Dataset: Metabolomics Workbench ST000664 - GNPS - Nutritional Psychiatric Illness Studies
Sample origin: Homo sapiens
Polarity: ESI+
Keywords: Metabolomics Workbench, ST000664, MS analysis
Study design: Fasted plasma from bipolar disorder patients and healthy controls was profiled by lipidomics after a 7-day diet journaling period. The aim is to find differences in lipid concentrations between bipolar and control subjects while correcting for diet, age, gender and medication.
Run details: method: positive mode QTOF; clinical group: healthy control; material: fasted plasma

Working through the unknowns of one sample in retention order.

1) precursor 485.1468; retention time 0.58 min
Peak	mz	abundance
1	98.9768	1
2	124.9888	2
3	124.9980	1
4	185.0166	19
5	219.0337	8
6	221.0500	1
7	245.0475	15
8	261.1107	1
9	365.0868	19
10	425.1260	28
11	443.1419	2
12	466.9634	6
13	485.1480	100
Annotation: Mass differences fit C2H4O2 to 425.1260. Formula candidates: C23H25N4O6S+ 0.19. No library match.

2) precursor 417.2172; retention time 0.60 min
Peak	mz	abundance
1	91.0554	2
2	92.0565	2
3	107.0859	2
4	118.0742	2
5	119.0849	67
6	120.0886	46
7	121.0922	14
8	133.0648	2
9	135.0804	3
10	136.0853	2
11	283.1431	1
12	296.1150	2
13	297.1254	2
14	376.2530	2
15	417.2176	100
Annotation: Formula candidates: C26H29N2O3+ 0.23. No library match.

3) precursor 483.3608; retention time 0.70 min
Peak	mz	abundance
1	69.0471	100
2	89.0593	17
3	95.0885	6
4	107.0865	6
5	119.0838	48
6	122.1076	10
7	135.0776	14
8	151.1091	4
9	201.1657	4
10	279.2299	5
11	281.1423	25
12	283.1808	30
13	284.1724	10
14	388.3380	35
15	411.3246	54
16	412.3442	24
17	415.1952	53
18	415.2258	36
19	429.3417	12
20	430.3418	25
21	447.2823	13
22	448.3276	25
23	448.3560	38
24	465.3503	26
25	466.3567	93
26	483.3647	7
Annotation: Mass differences fit H2O + NH3 to 448.3276. Fragments with one fitting formula: 107.0865 C8H11+, 89.0593 C4H9O2+. Possible markers: 89.0593 (polyethylene glycol unit). No formula scored well. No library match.

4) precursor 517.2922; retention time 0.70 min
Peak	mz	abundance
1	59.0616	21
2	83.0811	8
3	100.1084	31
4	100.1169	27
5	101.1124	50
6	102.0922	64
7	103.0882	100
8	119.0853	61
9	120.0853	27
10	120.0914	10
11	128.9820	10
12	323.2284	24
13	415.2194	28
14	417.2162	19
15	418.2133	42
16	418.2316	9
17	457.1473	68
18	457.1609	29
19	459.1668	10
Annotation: Fragments with one fitting formula: 119.0853 C9H11+, 102.0922 C5H12NO+, 59.0616 C2H7N2+. No formula scored well. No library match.

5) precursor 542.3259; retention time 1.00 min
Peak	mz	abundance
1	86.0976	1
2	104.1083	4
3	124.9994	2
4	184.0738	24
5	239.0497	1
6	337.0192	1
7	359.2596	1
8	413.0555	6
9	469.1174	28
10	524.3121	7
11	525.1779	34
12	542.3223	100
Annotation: The ion is C28H49NO7P+.

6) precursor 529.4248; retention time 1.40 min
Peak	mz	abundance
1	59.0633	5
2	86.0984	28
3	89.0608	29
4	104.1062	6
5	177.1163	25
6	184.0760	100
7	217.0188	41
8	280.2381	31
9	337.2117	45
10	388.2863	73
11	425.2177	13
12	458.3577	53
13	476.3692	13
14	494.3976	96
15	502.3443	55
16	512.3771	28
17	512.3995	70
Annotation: Mass differences fit NH3 to 512.3995. Fragments with one fitting formula: 104.1062 C5H14NO+, 89.0608 C4H9O2+. Possible markers: 89.0608 (polyethylene glycol unit). No formula scored well. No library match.

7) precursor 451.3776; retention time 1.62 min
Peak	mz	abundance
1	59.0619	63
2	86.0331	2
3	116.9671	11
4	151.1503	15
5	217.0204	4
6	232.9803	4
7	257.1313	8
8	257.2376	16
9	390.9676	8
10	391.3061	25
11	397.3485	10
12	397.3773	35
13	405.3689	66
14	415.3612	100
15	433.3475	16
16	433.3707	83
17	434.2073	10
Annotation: Ion formula probably C28H51O4+.

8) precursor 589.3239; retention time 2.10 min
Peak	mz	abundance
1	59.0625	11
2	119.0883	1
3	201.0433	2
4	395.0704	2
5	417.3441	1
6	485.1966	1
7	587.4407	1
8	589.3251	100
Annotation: Ion formula probably C35H45N2O6+. Another ion of the same compound would help confirm this.

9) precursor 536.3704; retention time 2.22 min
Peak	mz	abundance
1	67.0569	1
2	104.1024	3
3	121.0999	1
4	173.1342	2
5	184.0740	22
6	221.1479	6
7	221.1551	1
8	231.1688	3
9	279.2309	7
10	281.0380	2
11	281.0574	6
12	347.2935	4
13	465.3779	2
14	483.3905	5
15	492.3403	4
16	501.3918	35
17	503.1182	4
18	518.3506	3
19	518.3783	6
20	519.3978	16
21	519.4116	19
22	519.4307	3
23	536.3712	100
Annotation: Ion formula probably C27H55NO7P+.

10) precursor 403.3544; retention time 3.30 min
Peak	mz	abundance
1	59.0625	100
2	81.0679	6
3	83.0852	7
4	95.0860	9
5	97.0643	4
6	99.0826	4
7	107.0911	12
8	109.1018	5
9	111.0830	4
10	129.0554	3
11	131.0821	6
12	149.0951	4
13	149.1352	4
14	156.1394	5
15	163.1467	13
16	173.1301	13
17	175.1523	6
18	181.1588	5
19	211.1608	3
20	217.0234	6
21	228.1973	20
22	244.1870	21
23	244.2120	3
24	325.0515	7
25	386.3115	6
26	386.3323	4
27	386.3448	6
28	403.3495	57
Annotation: Fragments with one fitting formula: 156.1394 C9H18NO+, 95.0860 C7H11+, 83.0852 C6H11+. No formula scored well. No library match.

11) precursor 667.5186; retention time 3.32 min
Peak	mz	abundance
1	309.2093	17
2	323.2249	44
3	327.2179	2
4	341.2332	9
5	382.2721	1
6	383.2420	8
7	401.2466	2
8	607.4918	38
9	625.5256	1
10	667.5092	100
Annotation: Formula candidates: C38H71N2O7+ 0.08. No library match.

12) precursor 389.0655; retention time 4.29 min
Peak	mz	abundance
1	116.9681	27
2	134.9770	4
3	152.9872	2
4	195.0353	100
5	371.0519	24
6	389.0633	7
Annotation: The ion at 195.0353 would be the monomer if this is a proton-bound dimer. Formula candidates: C13H18N4O6PS+ 0.15. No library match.

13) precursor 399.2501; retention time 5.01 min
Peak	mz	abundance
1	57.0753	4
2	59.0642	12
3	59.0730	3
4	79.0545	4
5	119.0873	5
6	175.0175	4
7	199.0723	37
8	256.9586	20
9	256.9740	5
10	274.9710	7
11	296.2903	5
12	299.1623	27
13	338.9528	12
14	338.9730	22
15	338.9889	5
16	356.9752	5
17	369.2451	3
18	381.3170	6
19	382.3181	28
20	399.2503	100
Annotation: Likely Tri(butoxyethyl)phosphate, CCCCOCCOP(=O)(OCCOCCCC)OCCOCCCC or a close isomer (C18H39O7P, [M+H]+).

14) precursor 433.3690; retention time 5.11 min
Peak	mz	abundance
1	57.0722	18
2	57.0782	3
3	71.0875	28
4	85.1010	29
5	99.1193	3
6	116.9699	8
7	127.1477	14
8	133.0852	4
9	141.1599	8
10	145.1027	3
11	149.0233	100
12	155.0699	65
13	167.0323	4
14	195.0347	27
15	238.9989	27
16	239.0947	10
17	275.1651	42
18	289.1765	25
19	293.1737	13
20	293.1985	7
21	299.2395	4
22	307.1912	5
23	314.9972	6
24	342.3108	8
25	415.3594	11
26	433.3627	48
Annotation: Ion formula probably C28H49O3+.

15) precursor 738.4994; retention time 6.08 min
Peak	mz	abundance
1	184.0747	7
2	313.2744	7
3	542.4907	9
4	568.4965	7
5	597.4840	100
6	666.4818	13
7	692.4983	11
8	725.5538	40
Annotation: The ion is C41H73NO8P+.

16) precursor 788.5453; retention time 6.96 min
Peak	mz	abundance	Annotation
1	86.0977	3
2	125.0005	7	C2H6O4P+
3	184.0734	100	C5H15NO4P+
4	185.0763	55
5	186.0781	27
6	525.3715	2
7	786.0712	12
Annotation: Likely the lipid PS 36:2 (C42H78NO10P, [M+H]+). Confidence 0.83.

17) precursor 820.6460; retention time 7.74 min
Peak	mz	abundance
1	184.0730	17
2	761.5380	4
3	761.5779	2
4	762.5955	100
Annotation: Ion formula probably C45H91NO9P+. Another ion of the same compound would help confirm this.

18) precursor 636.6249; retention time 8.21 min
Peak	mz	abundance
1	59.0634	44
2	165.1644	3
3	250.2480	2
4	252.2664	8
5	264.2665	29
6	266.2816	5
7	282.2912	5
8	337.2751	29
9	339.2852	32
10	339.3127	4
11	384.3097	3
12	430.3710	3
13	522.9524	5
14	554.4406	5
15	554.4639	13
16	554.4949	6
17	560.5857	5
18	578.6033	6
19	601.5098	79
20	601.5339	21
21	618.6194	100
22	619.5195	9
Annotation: C41H82NO3+; most likely C41H81NO3 as [M+H]+. No structure assigned.

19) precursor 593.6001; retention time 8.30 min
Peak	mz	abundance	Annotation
1	184.0771	1
2	195.0390	5
3	309.3279	17	C20H41N2+
4	310.3109	45	C20H40NO+
5	327.3391	18	C20H43N2O+
6	427.3265	5
7	529.4779	1
8	535.3657	2
9	575.5787	1
10	593.5972	100	C38H77N2O2+ (precursor)
Annotation: Likely CCCCCCCCCCCCCCCCCC(=O)NCCNC(=O)CCCCCCCCCCCCCCCCC or a close isomer (C38H76N2O2, [M+H]+). Class: Fatty Acyls. Confidence 0.73.
Chance of each structure for C38H76N2O2 [M+H]+: CCCCCCCCCCCCCCCCCC(=O)NCCNC(=O)CCCCCCCCCCCCCCCCC, p=0.73; none of these, p=0.27
